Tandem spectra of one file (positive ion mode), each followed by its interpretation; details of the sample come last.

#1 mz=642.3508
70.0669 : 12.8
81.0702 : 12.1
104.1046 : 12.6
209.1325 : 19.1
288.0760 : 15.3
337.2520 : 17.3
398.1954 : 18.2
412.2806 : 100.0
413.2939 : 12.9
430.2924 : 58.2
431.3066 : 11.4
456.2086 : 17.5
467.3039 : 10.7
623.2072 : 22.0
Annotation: Assigned ions: 456.2086 C18H34NO12+, 209.1325 C16H17+. Tentatively CC(CCC(=O)NCC(=O)O)C1CCC2C3C(O)CC4CC(OC5OC(C(=O)O)C(O)C(O)C5O)CCC4(C)C3CC(O)C12C or a related isomer (C32H51NO12, [M+H]+). Likely class: Steroids and steroid derivatives. Estimated probability 0.51.
Candidates for C32H51NO12 [M+H]+, with the chance of each: CC(CCC(=O)NCC(=O)O)C1CCC2C3C(O)CC4CC(OC5OC(C(=O)O)C(O)C(O)C5O)CCC4(C)C3CC(O)C12C, p=51%; CC(CCC(=O)NCC(=O)O)C1CCC2C3CCC4CC(OC5OC(C(=O)O)C(O)C(O)C5O)CC(O)C4(C)C3CC(O)C12C, p=6%; something else, p=43%

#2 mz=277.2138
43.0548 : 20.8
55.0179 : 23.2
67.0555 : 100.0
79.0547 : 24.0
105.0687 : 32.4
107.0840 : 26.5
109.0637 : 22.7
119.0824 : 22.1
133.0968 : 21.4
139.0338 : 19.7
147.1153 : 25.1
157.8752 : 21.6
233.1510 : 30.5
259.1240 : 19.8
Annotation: Fragments with one fitting formula: 55.0179 C3H3O+, 43.0548 C3H7+. No confident formula. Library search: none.

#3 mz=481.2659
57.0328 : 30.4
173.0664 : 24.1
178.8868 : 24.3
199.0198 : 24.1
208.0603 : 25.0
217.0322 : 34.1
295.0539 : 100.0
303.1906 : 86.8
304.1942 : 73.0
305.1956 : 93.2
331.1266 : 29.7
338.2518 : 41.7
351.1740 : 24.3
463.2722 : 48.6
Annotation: Fragments with one fitting formula: 57.0328 C3H5O+. No confident formula. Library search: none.

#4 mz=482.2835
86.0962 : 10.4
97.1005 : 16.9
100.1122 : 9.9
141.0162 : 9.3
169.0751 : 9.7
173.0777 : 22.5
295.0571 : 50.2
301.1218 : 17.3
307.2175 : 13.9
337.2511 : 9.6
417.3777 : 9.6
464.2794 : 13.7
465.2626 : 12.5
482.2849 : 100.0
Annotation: Fragments with one fitting formula: 100.1122 C6H14N+, 97.1005 C7H13+, 86.0962 C5H12N+. Possible markers: 86.0962 (leucine or isoleucine immonium). No confident formula. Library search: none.

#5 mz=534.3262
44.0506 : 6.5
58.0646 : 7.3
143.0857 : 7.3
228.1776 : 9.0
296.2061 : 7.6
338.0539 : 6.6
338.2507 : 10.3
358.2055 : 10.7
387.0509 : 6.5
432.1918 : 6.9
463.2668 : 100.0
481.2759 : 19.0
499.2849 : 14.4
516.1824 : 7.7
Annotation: Best ion formula, uncertain: C26H48NO10+. Estimated probability 0.57.

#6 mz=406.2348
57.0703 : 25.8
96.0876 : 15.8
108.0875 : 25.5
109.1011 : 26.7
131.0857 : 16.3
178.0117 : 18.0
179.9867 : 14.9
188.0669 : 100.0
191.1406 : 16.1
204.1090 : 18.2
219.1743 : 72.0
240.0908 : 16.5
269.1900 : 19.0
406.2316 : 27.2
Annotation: Fragments with one fitting formula: 131.0857 C10H11+, 109.1011 C8H13+, 57.0703 C4H9+. No confident formula. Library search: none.

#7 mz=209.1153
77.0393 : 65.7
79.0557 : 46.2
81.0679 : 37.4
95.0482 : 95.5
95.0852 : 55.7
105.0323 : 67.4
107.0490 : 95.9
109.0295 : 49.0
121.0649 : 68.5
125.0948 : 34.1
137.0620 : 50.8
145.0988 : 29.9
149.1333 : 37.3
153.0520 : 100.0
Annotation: Precursor loses C4H8 to 153.0520, CH2O2 + H2O to 145.0988. Fragments with one fitting formula: 95.0852 C7H11+. No confident formula. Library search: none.

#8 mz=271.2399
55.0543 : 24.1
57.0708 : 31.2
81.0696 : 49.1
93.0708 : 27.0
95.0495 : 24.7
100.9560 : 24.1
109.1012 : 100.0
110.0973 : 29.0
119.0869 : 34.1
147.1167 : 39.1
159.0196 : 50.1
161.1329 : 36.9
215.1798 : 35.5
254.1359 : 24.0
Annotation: Fragments with one fitting formula: 147.1167 C11H15+, 110.0973 C7H12N+, 109.1012 C8H13+, 81.0696 C6H9+, 57.0708 C4H9+. No confident formula. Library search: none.

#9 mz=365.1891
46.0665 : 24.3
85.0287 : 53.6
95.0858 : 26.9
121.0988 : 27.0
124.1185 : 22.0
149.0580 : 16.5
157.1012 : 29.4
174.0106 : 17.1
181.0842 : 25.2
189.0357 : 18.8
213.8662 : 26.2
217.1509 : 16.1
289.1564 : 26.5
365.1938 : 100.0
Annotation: Fragments with one fitting formula: 157.1012 C12H13+, 95.0858 C7H11+, 85.0287 C4H5O2+. No confident formula. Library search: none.

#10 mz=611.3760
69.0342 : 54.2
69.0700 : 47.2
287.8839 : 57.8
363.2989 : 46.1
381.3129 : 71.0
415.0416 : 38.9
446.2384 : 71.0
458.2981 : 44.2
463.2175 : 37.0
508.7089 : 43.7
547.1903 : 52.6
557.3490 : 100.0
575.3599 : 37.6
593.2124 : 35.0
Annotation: Fragments with one fitting formula: 69.0700 C5H9+, 69.0342 C4H5O+. No confident formula. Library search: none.

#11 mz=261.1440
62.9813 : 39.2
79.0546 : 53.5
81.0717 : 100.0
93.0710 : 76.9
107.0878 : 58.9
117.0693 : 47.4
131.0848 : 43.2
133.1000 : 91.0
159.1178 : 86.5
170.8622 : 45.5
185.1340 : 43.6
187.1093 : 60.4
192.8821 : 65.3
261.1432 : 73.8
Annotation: Best ion formula, uncertain: C11H21N2O5+. This spectrum alone may not be enough to confirm it.

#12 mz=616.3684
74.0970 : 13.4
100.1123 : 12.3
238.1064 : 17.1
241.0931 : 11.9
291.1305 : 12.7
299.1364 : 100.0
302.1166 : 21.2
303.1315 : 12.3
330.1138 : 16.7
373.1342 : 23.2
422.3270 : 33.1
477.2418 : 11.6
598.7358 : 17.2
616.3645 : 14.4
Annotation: Fragments with one fitting formula: 100.1123 C6H14N+, 74.0970 C4H12N+. Candidate ion formulas, none certain: C31H54NO11+ 0.13. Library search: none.

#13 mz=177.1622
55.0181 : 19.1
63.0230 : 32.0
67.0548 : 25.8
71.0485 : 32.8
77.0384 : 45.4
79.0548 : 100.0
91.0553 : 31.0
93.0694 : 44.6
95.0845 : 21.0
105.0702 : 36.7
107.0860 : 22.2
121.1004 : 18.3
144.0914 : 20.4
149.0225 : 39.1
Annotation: Precursor loses C4H8 to 121.1004. Fragments with one fitting formula: 105.0702 C8H9+, 93.0694 C7H9+, 77.0384 C6H5+, 63.0230 C5H3+. No confident formula. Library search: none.

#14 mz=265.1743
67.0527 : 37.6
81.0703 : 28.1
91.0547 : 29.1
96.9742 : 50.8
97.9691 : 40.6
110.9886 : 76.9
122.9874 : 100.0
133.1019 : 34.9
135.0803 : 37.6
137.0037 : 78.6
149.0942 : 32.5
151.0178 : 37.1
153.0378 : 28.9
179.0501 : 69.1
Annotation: Fragments with one fitting formula: 133.1019 C10H13+, 91.0547 C7H7+, 81.0703 C6H9+. Possible markers: 91.0547 (benzyl or tropylium). No confident formula. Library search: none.

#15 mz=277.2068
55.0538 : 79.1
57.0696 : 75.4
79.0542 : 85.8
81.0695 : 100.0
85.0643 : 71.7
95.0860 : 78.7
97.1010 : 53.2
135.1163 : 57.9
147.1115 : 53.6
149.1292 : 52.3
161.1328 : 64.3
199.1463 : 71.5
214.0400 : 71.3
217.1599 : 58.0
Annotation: Fragments with one fitting formula: 57.0696 C4H9+, 55.0538 C4H7+. No confident formula. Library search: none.

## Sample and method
Organism: Homo sapiens
Instrument: 6545 Q-TOF LC/MS
Study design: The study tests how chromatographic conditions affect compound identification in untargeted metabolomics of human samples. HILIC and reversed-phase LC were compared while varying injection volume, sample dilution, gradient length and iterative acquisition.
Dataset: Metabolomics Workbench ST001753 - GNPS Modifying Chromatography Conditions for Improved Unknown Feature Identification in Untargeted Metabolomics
